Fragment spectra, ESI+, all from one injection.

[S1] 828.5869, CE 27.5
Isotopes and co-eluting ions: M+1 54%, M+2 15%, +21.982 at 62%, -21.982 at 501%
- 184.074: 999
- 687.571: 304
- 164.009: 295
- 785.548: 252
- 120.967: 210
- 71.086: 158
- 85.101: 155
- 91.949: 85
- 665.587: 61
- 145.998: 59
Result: Ion formula probably C47H84NNaO7P+. Another ion of the same compound would help confirm this. Observed at 14.6 min.
Peak assignments: m/z 785.548 C45H79NaO7P+; m/z 687.571 C45H76NaO3+; m/z 164.009 C2H8NNaO4P+; m/z 145.998 C2H6NNaO3P+; m/z 85.101 C6H13+; m/z 71.086 C5H11+

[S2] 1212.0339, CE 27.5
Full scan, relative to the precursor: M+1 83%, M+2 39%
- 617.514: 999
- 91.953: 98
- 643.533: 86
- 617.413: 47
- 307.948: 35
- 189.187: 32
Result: The ion is C74H140NaO10+. Another ion of the same compound would help confirm this. Some main peaks are unassigned, so the spectrum may be mixed. Observed at 14.6 min.

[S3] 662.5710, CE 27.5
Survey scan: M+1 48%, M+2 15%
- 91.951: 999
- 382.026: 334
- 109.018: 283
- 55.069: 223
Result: Ion formula probably C41H76NO5+. Another ion of the same compound would help confirm this. Some main peaks are unassigned, so the spectrum may be mixed. Observed at 14.6 min.

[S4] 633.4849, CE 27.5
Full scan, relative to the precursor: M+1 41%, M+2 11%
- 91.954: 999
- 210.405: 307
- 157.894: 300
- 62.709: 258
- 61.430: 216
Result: The ion is C37H70KO5+. Another ion of the same compound would help confirm this. Some main peaks are unassigned, so the spectrum may be mixed. Observed at 14.6 min.

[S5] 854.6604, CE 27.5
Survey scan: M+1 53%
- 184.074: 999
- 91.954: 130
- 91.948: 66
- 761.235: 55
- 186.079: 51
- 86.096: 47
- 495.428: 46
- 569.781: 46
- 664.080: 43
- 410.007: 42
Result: Ion formula probably C49H93NO8P+. Observed at 14.7 min.
Peak assignments: m/z 184.074 C5H15NO4P+; m/z 86.096 C5H12N+

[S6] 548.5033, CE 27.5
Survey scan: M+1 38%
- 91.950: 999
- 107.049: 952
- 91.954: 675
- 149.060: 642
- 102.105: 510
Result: The ion is C35H66NO3+. Likely class: Fatty Acyls. Observed at 14.7 min.
Peak assignments: m/z 149.060 C9H9O2+; m/z 107.049 C7H7O+

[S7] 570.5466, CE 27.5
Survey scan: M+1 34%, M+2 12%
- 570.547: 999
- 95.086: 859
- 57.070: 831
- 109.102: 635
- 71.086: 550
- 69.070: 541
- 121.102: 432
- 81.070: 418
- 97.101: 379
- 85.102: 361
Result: Ranked ion formulas (unconfirmed): C35H72NO4+ (76% of fragment height). Assuming C35H72NO4+: fragments: 121.102 C9H13+, 109.102 C8H13+, 97.101 C7H13+, 95.086 C7H11+, 85.102 C6H13+, 81.070 C6H9+, 71.086 C5H11+, 69.070 C5H9+, 57.070 C4H9+. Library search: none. Observed at 14.7 min.

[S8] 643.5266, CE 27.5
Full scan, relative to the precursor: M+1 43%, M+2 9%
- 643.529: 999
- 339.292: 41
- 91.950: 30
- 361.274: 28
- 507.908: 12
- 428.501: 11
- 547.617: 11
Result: Ion formula probably C39H72NaO5+. Observed at 14.7 min.
Peak assignments: m/z 643.529 C39H72NaO5+ precursor; m/z 339.292 C21H39O3+

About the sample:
Source: Mus musculus
Instrument: Thermo Q Exactive Orbitrap
Material: blood plasma
Treatment: dimethyl fumarate
Medium: control diet
This injection: diet: ctrl; chromatography: Reversed phase; Thermo Acclaim C30 (150 x 2.1mm,3um); sample source: Plasma
Dataset: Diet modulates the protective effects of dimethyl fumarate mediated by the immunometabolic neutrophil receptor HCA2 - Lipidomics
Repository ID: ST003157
